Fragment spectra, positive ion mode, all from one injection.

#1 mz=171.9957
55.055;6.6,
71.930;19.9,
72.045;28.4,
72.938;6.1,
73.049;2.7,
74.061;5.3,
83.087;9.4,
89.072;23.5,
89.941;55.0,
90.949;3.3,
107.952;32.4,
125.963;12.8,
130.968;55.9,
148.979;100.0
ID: Likely inorganic or metal-containing ion. RT = 196 s

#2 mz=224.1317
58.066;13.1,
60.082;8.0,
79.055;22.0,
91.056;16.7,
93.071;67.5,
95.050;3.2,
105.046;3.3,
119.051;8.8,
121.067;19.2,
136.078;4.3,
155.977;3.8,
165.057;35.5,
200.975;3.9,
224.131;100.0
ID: Neutral losses: C3H9N to 165.057. Low-mass fragments fit 58.066 C3H8N+. RT = 197 s

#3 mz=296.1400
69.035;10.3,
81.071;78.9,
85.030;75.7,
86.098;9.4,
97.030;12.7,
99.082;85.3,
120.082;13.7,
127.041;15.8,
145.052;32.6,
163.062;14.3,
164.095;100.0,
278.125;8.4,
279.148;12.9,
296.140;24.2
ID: Low-mass fragments fit 69.035 C4H5O+. RT = 197 s

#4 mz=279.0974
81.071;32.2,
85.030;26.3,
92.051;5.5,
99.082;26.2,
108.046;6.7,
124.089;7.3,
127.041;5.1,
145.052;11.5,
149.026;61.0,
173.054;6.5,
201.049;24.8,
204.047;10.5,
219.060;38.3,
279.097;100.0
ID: Neutral losses: C6H6 to 201.049. RT = 197 s

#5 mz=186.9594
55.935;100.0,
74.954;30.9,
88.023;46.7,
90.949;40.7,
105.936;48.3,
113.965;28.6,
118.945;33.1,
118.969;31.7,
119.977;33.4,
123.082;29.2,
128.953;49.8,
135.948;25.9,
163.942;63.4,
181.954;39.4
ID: Likely inorganic or metal-containing ion. RT = 197 s

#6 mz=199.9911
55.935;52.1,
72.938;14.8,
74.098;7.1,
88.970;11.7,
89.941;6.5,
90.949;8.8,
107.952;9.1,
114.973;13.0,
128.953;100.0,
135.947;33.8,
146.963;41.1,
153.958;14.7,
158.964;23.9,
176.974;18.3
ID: Likely inorganic or metal-containing ion. RT = 198 s

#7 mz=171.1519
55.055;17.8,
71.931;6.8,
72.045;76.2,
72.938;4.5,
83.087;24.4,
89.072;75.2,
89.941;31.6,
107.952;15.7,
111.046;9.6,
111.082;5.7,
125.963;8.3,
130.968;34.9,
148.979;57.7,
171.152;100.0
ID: Low-mass fragments fit 72.045 C3H6NO+, 55.055 C4H7+. RT = 198 s

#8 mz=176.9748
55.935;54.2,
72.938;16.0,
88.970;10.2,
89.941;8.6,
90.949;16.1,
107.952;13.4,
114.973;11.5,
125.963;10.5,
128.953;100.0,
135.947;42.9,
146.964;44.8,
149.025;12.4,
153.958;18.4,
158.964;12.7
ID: Likely inorganic or metal-containing ion. RT = 198 s

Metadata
Sample origin: Mus musculus
Acquired on: Q Exactive
Dataset: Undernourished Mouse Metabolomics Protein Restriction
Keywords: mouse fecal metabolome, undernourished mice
